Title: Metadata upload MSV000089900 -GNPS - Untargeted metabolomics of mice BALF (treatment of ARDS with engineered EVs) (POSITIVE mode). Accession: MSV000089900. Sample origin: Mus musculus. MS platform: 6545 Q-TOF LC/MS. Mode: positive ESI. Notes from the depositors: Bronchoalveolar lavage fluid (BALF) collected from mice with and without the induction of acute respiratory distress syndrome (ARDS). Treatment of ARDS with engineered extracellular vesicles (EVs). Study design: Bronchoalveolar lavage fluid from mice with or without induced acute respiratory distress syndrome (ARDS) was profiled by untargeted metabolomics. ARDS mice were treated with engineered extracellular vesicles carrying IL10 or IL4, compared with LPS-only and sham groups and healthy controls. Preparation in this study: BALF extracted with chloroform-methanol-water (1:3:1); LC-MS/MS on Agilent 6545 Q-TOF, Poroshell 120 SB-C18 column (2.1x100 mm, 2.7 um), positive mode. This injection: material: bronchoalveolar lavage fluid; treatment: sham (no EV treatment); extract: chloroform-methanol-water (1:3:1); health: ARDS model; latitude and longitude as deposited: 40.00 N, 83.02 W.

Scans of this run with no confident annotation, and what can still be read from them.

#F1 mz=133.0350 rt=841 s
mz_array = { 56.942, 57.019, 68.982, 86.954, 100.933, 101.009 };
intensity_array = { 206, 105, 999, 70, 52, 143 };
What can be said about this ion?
Likely magnesium adduct ion: MgC3H9O4+.

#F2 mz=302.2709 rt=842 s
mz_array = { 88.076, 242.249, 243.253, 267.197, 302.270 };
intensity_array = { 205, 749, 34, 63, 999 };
label = ["C4H10NO+", "C15H32NO+", "", "", "C17H36NO3+ (precursor)"]
Identity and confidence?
Ion C17H36NO3+, likely [M+H]+ of C17H35NO3; structure open. This scan alone may not settle the call.

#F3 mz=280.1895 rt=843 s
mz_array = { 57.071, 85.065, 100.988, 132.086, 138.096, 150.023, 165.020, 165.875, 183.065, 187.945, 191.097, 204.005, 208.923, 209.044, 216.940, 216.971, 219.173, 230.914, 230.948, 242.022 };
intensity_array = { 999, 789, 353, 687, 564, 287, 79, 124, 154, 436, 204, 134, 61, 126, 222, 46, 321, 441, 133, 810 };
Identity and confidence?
Formula: undetermined. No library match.

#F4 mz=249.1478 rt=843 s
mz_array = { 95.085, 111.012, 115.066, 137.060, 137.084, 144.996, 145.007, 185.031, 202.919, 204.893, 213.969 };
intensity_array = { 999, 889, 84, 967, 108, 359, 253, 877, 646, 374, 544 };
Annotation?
Best ion formula, uncertain: C13H22NaO3+. Another ion of the same compound would help confirm this.

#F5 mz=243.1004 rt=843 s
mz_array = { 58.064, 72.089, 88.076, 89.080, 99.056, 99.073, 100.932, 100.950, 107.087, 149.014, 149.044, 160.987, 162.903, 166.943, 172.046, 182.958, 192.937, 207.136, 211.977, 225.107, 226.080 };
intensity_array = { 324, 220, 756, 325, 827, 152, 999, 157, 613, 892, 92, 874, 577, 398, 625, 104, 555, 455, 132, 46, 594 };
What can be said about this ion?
Best ion formula, uncertain: C13H16NaO3+. Another ion of the same compound would help confirm this. Some main peaks are unassigned, so the spectrum may be mixed.

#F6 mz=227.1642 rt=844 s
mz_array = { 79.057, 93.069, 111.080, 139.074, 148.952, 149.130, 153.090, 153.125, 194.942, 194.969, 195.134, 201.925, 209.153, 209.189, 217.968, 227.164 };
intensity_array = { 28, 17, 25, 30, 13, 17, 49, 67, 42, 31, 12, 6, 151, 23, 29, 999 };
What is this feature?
The ion is C13H23O3+. This scan alone may not settle the call.

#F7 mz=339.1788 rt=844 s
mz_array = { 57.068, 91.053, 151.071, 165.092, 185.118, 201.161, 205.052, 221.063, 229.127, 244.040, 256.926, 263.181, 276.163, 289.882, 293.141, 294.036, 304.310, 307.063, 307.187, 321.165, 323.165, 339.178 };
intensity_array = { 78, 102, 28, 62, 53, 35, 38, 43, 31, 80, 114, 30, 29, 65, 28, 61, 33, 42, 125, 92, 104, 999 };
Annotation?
Best ion formula, uncertain: C16H28NaO6+.

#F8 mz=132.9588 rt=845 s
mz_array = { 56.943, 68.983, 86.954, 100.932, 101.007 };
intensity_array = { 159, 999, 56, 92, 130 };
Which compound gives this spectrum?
Reads as inorganic or metal-containing ion.

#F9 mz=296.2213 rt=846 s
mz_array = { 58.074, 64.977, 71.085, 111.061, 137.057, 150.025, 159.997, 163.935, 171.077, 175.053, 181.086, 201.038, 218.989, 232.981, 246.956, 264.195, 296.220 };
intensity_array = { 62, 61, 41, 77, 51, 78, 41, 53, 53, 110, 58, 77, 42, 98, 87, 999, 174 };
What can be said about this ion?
Neutral losses: CH4O to 264.195. Formula: undetermined. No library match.

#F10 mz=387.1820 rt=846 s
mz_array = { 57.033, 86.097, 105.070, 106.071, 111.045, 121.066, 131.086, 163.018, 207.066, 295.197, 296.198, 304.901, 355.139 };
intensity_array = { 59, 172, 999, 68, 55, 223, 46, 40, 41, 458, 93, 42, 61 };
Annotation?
Formula: undetermined. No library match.

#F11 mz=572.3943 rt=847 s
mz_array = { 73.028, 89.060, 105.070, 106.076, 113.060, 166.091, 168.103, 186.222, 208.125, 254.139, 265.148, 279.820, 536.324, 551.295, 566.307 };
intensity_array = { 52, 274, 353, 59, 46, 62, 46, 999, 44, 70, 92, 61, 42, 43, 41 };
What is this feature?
Formula: undetermined. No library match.

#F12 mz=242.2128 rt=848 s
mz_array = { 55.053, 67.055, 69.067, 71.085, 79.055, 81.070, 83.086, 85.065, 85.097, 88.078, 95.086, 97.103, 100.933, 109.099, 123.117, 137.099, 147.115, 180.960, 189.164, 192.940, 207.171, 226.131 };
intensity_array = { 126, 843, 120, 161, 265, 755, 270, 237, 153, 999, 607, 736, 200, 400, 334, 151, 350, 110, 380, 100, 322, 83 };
label = ["C4H7+", "C5H7+", "", "C5H11+", "C6H7+", "C6H9+", "C6H11+", "C5H9O+", "", "", "C7H11+", "", "", "", "C9H15+", "", "", "", "C14H21+", "", "", ""]
Which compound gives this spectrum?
Best ion formula, uncertain: C14H28NO2+.

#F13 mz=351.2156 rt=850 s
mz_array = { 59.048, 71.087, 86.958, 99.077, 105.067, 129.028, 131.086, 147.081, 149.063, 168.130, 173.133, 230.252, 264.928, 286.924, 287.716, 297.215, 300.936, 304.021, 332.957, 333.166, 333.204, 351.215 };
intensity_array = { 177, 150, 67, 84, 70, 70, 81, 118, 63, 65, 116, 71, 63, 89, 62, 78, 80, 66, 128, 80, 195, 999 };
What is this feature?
Neutral losses: H2O to 333.204. Formula: undetermined. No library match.

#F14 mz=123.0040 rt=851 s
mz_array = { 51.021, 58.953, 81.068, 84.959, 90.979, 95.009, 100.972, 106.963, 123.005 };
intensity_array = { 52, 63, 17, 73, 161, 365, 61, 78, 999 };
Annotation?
Reads as inorganic or metal-containing ion. This scan alone may not settle the call.

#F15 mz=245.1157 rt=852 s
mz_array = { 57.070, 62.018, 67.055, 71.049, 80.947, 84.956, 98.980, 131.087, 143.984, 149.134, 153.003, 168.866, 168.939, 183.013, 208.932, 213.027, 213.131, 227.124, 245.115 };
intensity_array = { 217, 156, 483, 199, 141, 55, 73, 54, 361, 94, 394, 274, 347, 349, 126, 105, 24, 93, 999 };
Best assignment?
Formula: undetermined. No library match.

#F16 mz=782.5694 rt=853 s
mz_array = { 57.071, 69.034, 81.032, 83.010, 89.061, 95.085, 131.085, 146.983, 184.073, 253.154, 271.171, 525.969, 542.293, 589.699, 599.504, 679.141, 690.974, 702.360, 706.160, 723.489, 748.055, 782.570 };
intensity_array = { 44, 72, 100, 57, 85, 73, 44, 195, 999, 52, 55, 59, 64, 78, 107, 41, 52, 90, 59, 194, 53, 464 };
label = ["", "C4H5O+", "C3H6NaO+", "", "", "C7H11+", "C10H11+", "C2H5NaO4P+", "", "", "C18H23O2+", "", "", "", "", "", "", "", "", "", "", "C42H82NNaO8P+ (precursor)"]
Which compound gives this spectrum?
Best ion formula, uncertain: C42H82NNaO8P+. Likely class: Glycerophospholipids.

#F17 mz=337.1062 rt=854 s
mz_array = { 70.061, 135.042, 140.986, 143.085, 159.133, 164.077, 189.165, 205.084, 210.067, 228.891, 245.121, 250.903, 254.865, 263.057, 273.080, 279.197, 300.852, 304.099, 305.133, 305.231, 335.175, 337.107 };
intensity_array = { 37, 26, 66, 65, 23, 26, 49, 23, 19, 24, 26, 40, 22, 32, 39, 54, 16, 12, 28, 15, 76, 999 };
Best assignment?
Best ion formula, uncertain: C18H18NaO5+. Another ion of the same compound would help confirm this.

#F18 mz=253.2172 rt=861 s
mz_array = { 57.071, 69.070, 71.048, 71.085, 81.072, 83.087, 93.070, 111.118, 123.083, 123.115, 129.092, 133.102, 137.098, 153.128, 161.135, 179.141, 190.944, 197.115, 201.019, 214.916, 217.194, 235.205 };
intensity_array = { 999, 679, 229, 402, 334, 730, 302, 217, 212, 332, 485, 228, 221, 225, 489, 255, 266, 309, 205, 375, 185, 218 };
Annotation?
The ion is C16H29O2+. This scan alone may not settle the call.

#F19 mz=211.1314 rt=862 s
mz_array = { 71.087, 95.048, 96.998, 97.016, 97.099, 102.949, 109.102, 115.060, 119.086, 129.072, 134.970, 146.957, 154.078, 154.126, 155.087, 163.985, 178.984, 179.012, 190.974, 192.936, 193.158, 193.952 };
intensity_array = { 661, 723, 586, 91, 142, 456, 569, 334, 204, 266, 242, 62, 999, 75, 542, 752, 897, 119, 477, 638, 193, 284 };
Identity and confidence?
Formula: undetermined. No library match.

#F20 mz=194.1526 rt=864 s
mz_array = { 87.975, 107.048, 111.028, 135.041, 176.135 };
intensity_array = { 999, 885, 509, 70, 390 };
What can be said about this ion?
Best ion formula, uncertain: C10H21NNaO+. Another ion of the same compound would help confirm this. Some main peaks are unassigned, so the spectrum may be mixed.

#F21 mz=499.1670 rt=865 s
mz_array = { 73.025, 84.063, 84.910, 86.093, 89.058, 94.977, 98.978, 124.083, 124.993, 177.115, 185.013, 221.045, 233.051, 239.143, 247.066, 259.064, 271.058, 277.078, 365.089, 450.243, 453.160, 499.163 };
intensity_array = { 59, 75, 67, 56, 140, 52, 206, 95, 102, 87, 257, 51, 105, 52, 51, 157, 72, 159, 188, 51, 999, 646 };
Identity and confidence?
Neutral losses: CH2O2 to 453.160. Tentative formulas, best first: C24H27N4O6S+ (78% of fragment height). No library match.

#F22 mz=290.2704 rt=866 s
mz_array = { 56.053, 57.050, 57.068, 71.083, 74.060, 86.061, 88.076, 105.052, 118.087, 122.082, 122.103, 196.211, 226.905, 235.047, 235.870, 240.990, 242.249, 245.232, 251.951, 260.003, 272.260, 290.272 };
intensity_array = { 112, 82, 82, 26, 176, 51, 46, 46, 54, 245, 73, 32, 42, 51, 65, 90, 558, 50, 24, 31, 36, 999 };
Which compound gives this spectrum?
Tentative formulas, best first: C16H36NO3+ (41% of fragment height). If right, neutral C16H35NO3, [M+H]+. Under C16H36NO3+: assigned ions: 272.260 C16H34NO2+, 242.249 C15H32NO+, 122.082 C4H12NO3+, 118.087 C5H12NO2+, 88.076 C4H10NO+, 86.061 C4H8NO+, 74.060 C3H8NO+. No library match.
